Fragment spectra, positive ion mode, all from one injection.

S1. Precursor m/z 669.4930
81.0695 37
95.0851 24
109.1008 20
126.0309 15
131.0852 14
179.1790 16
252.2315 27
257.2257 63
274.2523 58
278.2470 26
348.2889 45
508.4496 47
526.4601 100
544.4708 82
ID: A weak lead: PE-Cer 35:4;O2, C37H69N2O6P, [M+H]+. RT 1274 s.
Peak formulas, by exact mass: m/z 81.0695 C6H9+; m/z 95.0851 C7H11+; m/z 109.1008 C8H13+; m/z 126.0309 C2H9NO3P+; m/z 131.0852 C10H11+; m/z 179.1790 C13H23+; m/z 252.2315 C16H30NO+; m/z 257.2257 C19H29+; m/z 274.2523 C19H32N+; m/z 278.2470 C18H32NO+; m/z 348.2889 C22H38NO2+; m/z 508.4496 C35H58NO+; m/z 526.4601 C35H60NO2+; m/z 544.4708 C35H62NO3+

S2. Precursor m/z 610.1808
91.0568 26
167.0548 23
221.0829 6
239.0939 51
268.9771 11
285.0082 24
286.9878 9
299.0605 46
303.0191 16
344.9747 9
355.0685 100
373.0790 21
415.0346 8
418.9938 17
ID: Reads as siloxane background ion. RT 1277 s.

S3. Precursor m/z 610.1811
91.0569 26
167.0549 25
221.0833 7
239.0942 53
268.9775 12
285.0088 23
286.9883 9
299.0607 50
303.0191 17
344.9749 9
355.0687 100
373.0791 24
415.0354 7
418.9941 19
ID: Reads as siloxane background ion. RT 1278 s.

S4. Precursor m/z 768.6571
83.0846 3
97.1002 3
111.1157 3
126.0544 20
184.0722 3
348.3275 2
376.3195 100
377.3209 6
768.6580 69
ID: Ion formula probably C48H86N3O4+. RT 1279 s.
Peak formulas, by exact mass: m/z 126.0544 C6H8NO2+; m/z 376.3195 C24H42NO2+; m/z 768.6580 precursor

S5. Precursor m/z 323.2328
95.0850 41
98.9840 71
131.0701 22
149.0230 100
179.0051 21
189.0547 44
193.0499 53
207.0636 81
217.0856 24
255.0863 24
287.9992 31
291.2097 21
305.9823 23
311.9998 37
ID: Ion C16H36O4P+, likely [M+H]+ of C16H35O4P; structure open. RT 1282 s.

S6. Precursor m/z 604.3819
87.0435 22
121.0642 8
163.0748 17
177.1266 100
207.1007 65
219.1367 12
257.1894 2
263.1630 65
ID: [M+NH4]+ of C34H50O8, probably Cc1cc(CCC(=O)OCCOCCOCCOC(=O)CCc2cc(C)c(O)c(C(C)(C)C)c2)cc(C(C)(C)C)c1O. Class: Benzene and substituted derivatives. RT 1284 s.
Chance of each structure for C34H50O8 [M+NH4]+: Cc1cc(CCC(=O)OCCOCCOCCOC(=O)CCc2cc(C)c(O)c(C(C)(C)C)c2)cc(C(C)(C)C)c1O: 85%; not listed: 15%
Peak formulas, by exact mass: m/z 87.0435 C4H7O2+; m/z 121.0642 C8H9O+; m/z 163.0748 C10H11O2+; m/z 177.1266 C12H17O+; m/z 207.1007 C12H15O3+; m/z 219.1367 C14H19O2+; m/z 263.1630 C16H23O3+

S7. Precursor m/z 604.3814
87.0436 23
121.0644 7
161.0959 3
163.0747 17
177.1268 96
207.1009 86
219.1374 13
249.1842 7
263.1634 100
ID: [M+NH4]+ of C34H50O8, probably Cc1cc(CCC(=O)OCCOCCOCCOC(=O)CCc2cc(C)c(O)c(C(C)(C)C)c2)cc(C(C)(C)C)c1O. Class: Benzene and substituted derivatives. RT 1285 s.
Chance of each structure for C34H50O8 [M+NH4]+: Cc1cc(CCC(=O)OCCOCCOCCOC(=O)CCc2cc(C)c(O)c(C(C)(C)C)c2)cc(C(C)(C)C)c1O: 84%; not listed: 16%
Peak formulas, by exact mass: m/z 87.0436 C4H7O2+; m/z 121.0644 C8H9O+; m/z 163.0747 C10H11O2+; m/z 177.1268 C12H17O+; m/z 207.1009 C12H15O3+; m/z 219.1374 C14H19O2+; m/z 249.1842 C16H25O2+; m/z 263.1634 C16H23O3+

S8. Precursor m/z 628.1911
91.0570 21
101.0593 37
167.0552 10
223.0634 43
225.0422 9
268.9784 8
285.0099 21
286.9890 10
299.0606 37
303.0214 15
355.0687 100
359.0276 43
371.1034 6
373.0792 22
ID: Reads as siloxane background ion. RT 1288 s.

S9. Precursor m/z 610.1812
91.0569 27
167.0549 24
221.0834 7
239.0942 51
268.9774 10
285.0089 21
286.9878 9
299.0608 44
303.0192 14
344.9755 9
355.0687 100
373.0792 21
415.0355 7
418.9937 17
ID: Reads as siloxane background ion. RT 1292 s.

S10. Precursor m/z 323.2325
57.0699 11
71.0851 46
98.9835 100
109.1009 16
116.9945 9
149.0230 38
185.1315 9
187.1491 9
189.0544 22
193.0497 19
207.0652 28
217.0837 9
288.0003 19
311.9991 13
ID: [M+H]+ of C16H35O4P; a weak lead is Bis(2-ethylhexyl) phosphate, CCCCC(CC)COP(=O)(O)OCC(CC)CCCC or something close to it. Class: Organic phosphoric acids and derivatives. This scan alone may not settle the call. RT 1297 s.
Chance of each structure for C16H35O4P [M+H]+: Bis(2-ethylhexyl) phosphate, CCCCC(CC)COP(=O)(O)OCC(CC)CCCC: 39%; hexadecyl dihydrogen phosphate, CCCCCCCCCCCCCCCCOP(=O)(O)O: 8%; decyl hexan-2-yl hydrogen phosphate, CCCCCCCCCCOP(=O)(O)OC(C)CCCC: 5%; butan-2-yl dodecyl hydrogen phosphate, CCCCCCCCCCCCOP(=O)(O)OC(C)CC: 4%; 2-ethylhexyl octan-2-yl hydrogen phosphate, CCCCCCC(C)OP(=O)(O)OCC(CC)CCCC: 3%; not listed: 41%
Peak formulas, by exact mass: m/z 57.0699 C4H9+; m/z 71.0851 C5H11+; m/z 98.9835 H4O4P+; m/z 109.1009 C8H13+

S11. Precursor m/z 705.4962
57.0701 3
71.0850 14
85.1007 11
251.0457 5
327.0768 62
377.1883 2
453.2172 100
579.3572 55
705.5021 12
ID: Ion formula probably C45H70O4P+. Class: Organic phosphoric acids and derivatives. RT 1298 s.
Chance of each structure for C45H69O4P [M+H]+: tris(2-nonylphenyl) phosphate, CCCCCCCCCc1ccccc1OP(=O)(Oc1ccccc1CCCCCCCCC)Oc1ccccc1CCCCCCCCC: 9%; tris[2-(7-methyloctyl)phenyl] phosphate, CC(C)CCCCCCc1ccccc1OP(=O)(Oc1ccccc1CCCCCCC(C)C)Oc1ccccc1CCCCCCC(C)C: 7%; tris(4-nonylphenyl) phosphate, CCCCCCCCCc1ccc(OP(=O)(Oc2ccc(CCCCCCCCC)cc2)Oc2ccc(CCCCCCCCC)cc2)cc1: 7%; CCCCCCC(C)(C)c1ccc(OP(=O)(Oc2ccc(C(C)(C)CCCCCC)cc2)Oc2ccc(C(C)(C)CCCCCC)cc2)cc1 (in silico): 4%; not listed: 73%
Peak formulas, by exact mass: m/z 71.0850 C5H11+; m/z 85.1007 C6H13+; m/z 251.0457 C12H12O4P+; m/z 327.0768 C18H16O4P+; m/z 453.2172 C27H34O4P+; m/z 579.3572 C36H52O4P+; m/z 705.5021 precursor

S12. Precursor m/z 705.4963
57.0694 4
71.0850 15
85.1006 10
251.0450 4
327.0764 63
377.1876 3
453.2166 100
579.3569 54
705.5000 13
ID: Ion formula probably C45H70O4P+. Class: Organic phosphoric acids and derivatives. RT 1300 s.
Chance of each structure for C45H69O4P [M+H]+: tris(2-nonylphenyl) phosphate, CCCCCCCCCc1ccccc1OP(=O)(Oc1ccccc1CCCCCCCCC)Oc1ccccc1CCCCCCCCC: 9%; tris[2-(7-methyloctyl)phenyl] phosphate, CC(C)CCCCCCc1ccccc1OP(=O)(Oc1ccccc1CCCCCCC(C)C)Oc1ccccc1CCCCCCC(C)C: 7%; tris(4-nonylphenyl) phosphate, CCCCCCCCCc1ccc(OP(=O)(Oc2ccc(CCCCCCCCC)cc2)Oc2ccc(CCCCCCCCC)cc2)cc1: 7%; CCCCCCC(C)(C)c1ccc(OP(=O)(Oc2ccc(C(C)(C)CCCCCC)cc2)Oc2ccc(C(C)(C)CCCCCC)cc2)cc1 (in silico): 4%; not listed: 73%
Peak formulas, by exact mass: m/z 71.0850 C5H11+; m/z 85.1006 C6H13+; m/z 327.0764 C18H16O4P+; m/z 453.2166 C27H34O4P+; m/z 579.3569 C36H52O4P+; m/z 705.5000 precursor

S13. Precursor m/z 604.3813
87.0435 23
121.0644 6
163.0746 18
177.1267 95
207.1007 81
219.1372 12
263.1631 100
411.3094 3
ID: [M+NH4]+ of C34H50O8, probably Cc1cc(CCC(=O)OCCOCCOCCOC(=O)CCc2cc(C)c(O)c(C(C)(C)C)c2)cc(C(C)(C)C)c1O. Class: Benzene and substituted derivatives. RT 1301 s.
Chance of each structure for C34H50O8 [M+NH4]+: Cc1cc(CCC(=O)OCCOCCOCCOC(=O)CCc2cc(C)c(O)c(C(C)(C)C)c2)cc(C(C)(C)C)c1O: 84%; not listed: 16%
Peak formulas, by exact mass: m/z 87.0435 C4H7O2+; m/z 121.0644 C8H9O+; m/z 163.0746 C10H11O2+; m/z 177.1267 C12H17O+; m/z 207.1007 C12H15O3+; m/z 219.1372 C14H19O2+; m/z 263.1631 C16H23O3+

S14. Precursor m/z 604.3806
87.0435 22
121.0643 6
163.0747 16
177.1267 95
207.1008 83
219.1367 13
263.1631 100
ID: [M+NH4]+ of C34H50O8, probably Cc1cc(CCC(=O)OCCOCCOCCOC(=O)CCc2cc(C)c(O)c(C(C)(C)C)c2)cc(C(C)(C)C)c1O. Class: Benzene and substituted derivatives. RT 1303 s.
Chance of each structure for C34H50O8 [M+NH4]+: Cc1cc(CCC(=O)OCCOCCOCCOC(=O)CCc2cc(C)c(O)c(C(C)(C)C)c2)cc(C(C)(C)C)c1O: 84%; not listed: 16%
Peak formulas, by exact mass: m/z 87.0435 C4H7O2+; m/z 121.0643 C8H9O+; m/z 163.0747 C10H11O2+; m/z 177.1267 C12H17O+; m/z 207.1008 C12H15O3+; m/z 219.1367 C14H19O2+; m/z 263.1631 C16H23O3+

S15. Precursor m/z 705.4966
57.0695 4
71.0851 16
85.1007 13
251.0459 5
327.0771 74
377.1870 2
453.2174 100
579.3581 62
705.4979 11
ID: Ion formula probably C45H70O4P+. Class: Organic phosphoric acids and derivatives. RT 1314 s.
Chance of each structure for C45H69O4P [M+H]+: tris(2-nonylphenyl) phosphate, CCCCCCCCCc1ccccc1OP(=O)(Oc1ccccc1CCCCCCCCC)Oc1ccccc1CCCCCCCCC: 9%; tris[2-(7-methyloctyl)phenyl] phosphate, CC(C)CCCCCCc1ccccc1OP(=O)(Oc1ccccc1CCCCCCC(C)C)Oc1ccccc1CCCCCCC(C)C: 7%; tris(4-nonylphenyl) phosphate, CCCCCCCCCc1ccc(OP(=O)(Oc2ccc(CCCCCCCCC)cc2)Oc2ccc(CCCCCCCCC)cc2)cc1: 7%; CCCCCCC(C)(C)c1ccc(OP(=O)(Oc2ccc(C(C)(C)CCCCCC)cc2)Oc2ccc(C(C)(C)CCCCCC)cc2)cc1 (in silico): 4%; not listed: 73%
Peak formulas, by exact mass: m/z 71.0851 C5H11+; m/z 85.1007 C6H13+; m/z 251.0459 C12H12O4P+; m/z 327.0771 C18H16O4P+; m/z 453.2174 C27H34O4P+; m/z 579.3581 C36H52O4P+; m/z 705.4979 precursor

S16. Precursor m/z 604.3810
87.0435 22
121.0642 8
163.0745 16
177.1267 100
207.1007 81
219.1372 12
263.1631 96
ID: [M+NH4]+ of C34H50O8, probably Cc1cc(CCC(=O)OCCOCCOCCOC(=O)CCc2cc(C)c(O)c(C(C)(C)C)c2)cc(C(C)(C)C)c1O. Class: Benzene and substituted derivatives. RT 1314 s.
Chance of each structure for C34H50O8 [M+NH4]+: Cc1cc(CCC(=O)OCCOCCOCCOC(=O)CCc2cc(C)c(O)c(C(C)(C)C)c2)cc(C(C)(C)C)c1O: 84%; not listed: 16%
Peak formulas, by exact mass: m/z 87.0435 C4H7O2+; m/z 121.0642 C8H9O+; m/z 163.0745 C10H11O2+; m/z 177.1267 C12H17O+; m/z 207.1007 C12H15O3+; m/z 219.1372 C14H19O2+; m/z 263.1631 C16H23O3+

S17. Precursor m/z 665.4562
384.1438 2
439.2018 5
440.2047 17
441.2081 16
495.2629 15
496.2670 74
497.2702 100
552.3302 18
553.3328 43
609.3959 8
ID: Ion formula probably C42H64O4P+. The selected precursor is its M+2 isotope peak. RT 1316 s.

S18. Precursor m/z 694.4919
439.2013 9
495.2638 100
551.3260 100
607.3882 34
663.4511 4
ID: Tentative formulas, best first: C43H69NO4P+ 0.21. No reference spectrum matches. RT 1317 s.

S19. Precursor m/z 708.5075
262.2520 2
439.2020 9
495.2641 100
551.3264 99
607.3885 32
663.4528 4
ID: Tentative formulas, best first: C44H71NO4P+ 0.14. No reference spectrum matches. RT 1318 s.

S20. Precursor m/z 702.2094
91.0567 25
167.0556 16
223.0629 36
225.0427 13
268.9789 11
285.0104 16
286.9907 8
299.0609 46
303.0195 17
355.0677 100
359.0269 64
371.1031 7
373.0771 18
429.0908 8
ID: Reads as siloxane background ion. RT 1319 s.

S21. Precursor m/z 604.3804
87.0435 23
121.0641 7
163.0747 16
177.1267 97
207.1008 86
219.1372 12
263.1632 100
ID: [M+NH4]+ of C34H50O8, probably Cc1cc(CCC(=O)OCCOCCOCCOC(=O)CCc2cc(C)c(O)c(C(C)(C)C)c2)cc(C(C)(C)C)c1O. Class: Benzene and substituted derivatives. RT 1328 s.
Chance of each structure for C34H50O8 [M+NH4]+: Cc1cc(CCC(=O)OCCOCCOCCOC(=O)CCc2cc(C)c(O)c(C(C)(C)C)c2)cc(C(C)(C)C)c1O: 85%; not listed: 15%
Peak formulas, by exact mass: m/z 87.0435 C4H7O2+; m/z 121.0641 C8H9O+; m/z 163.0747 C10H11O2+; m/z 177.1267 C12H17O+; m/z 207.1008 C12H15O3+; m/z 219.1372 C14H19O2+; m/z 263.1632 C16H23O3+

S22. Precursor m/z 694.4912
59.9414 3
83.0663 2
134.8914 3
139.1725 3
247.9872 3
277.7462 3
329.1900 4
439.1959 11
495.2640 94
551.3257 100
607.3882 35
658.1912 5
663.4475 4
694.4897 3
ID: Tentative formulas, best first: C43H69NO4P+ 0.16. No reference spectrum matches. RT 1329 s.

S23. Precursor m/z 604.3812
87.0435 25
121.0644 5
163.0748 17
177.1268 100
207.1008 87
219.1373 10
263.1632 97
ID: [M+NH4]+ of C34H50O8, probably Cc1cc(CCC(=O)OCCOCCOCCOC(=O)CCc2cc(C)c(O)c(C(C)(C)C)c2)cc(C(C)(C)C)c1O. Class: Benzene and substituted derivatives. RT 1330 s.
Chance of each structure for C34H50O8 [M+NH4]+: Cc1cc(CCC(=O)OCCOCCOCCOC(=O)CCc2cc(C)c(O)c(C(C)(C)C)c2)cc(C(C)(C)C)c1O: 84%; not listed: 16%
Peak formulas, by exact mass: m/z 87.0435 C4H7O2+; m/z 121.0644 C8H9O+; m/z 163.0748 C10H11O2+; m/z 177.1268 C12H17O+; m/z 207.1008 C12H15O3+; m/z 219.1373 C14H19O2+; m/z 263.1632 C16H23O3+

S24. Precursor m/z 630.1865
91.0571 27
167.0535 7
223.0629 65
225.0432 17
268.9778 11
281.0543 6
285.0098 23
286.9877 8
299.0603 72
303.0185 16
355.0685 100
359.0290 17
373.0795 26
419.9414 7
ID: Reads as siloxane background ion. RT 1333 s.

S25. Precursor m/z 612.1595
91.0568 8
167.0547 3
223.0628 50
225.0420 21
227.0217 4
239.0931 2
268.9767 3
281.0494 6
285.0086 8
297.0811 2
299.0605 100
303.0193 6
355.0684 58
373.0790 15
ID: Reads as siloxane background ion. RT 1345 s.

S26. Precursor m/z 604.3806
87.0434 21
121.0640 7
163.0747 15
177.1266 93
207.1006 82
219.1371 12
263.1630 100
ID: [M+NH4]+ of C34H50O8, probably Cc1cc(CCC(=O)OCCOCCOCCOC(=O)CCc2cc(C)c(O)c(C(C)(C)C)c2)cc(C(C)(C)C)c1O. Class: Benzene and substituted derivatives. RT 1349 s.
Chance of each structure for C34H50O8 [M+NH4]+: Cc1cc(CCC(=O)OCCOCCOCCOC(=O)CCc2cc(C)c(O)c(C(C)(C)C)c2)cc(C(C)(C)C)c1O: 85%; not listed: 15%
Peak formulas, by exact mass: m/z 87.0434 C4H7O2+; m/z 121.0640 C8H9O+; m/z 163.0747 C10H11O2+; m/z 177.1266 C12H17O+; m/z 207.1006 C12H15O3+; m/z 219.1371 C14H19O2+; m/z 263.1630 C16H23O3+

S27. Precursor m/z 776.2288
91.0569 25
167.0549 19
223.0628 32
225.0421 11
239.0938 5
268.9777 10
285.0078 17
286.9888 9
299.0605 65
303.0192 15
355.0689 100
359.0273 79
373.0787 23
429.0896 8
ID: Reads as siloxane background ion. RT 1353 s.

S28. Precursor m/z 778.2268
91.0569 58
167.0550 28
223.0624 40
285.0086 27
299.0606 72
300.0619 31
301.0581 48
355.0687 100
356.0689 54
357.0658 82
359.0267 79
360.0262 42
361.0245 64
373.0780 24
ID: Reads as siloxane background ion. RT 1353 s.

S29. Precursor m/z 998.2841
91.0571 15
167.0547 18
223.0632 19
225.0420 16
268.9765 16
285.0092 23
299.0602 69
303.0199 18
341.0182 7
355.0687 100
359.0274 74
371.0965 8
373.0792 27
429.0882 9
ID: Reads as siloxane background ion. RT 1356 s.

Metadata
Source given for the study: environmental samples
MS platform: LTQ Orbitrap Elite
Sample metadata: material: bulk seawater dissolved organic matter; extract: solid phase extraction, PPL 200 mg
Dataset: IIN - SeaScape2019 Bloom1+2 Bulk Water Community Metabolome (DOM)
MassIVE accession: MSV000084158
